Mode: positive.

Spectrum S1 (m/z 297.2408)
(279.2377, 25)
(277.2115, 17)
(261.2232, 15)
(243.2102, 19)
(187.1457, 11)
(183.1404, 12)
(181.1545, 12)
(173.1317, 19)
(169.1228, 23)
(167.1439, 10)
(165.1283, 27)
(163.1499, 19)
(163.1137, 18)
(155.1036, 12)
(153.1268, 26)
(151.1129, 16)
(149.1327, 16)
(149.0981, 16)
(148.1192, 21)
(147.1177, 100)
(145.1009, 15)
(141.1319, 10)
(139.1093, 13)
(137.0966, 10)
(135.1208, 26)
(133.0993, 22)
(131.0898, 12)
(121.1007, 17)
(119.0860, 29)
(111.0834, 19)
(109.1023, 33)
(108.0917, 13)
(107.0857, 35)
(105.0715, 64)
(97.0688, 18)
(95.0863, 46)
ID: Ion formula C18H33O3+; adduct and structure open. A better scan would help confirm this. tR 6.5 min.

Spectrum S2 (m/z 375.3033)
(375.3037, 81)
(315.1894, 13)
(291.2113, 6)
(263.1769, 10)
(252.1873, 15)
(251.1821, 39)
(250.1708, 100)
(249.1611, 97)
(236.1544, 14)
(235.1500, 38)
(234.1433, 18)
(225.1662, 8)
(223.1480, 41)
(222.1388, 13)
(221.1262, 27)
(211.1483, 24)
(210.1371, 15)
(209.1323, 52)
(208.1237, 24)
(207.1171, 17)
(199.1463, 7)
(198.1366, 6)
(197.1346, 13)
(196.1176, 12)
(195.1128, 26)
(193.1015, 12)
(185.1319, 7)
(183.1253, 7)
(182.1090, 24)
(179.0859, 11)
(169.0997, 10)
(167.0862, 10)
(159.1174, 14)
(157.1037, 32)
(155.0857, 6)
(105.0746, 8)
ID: Best ion formula, uncertain: C28H39+. Another ion of the same compound would help confirm this. tR 6.6 min.

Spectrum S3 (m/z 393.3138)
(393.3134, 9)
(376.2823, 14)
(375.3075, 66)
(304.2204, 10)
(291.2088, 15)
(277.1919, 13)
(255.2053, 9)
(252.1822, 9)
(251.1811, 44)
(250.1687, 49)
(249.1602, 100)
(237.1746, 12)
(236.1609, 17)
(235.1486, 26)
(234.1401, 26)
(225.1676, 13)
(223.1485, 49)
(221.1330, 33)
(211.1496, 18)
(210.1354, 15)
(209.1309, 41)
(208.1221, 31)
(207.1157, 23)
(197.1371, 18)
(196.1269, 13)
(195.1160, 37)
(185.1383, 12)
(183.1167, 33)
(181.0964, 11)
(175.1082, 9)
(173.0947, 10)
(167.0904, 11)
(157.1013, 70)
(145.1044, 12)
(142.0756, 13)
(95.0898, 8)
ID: Fragments with one fitting formula: 157.1013 C12H13+. tR 6.6 min.

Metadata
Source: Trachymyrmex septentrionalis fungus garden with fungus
MS platform: maXis
Study design: Fungus gardens of the ant Trachymyrmex septentrionalis colonized with the fungal strain JKS1884 were deconstructed into many sub-samples and extracted for metabolomics. The design maps chemistry across fungus garden pieces, with ants, blanks and standards as controls.
Material: fungus garden
Extract: dichloromethane-methanol 2:1
Strain: JKS1884
Method: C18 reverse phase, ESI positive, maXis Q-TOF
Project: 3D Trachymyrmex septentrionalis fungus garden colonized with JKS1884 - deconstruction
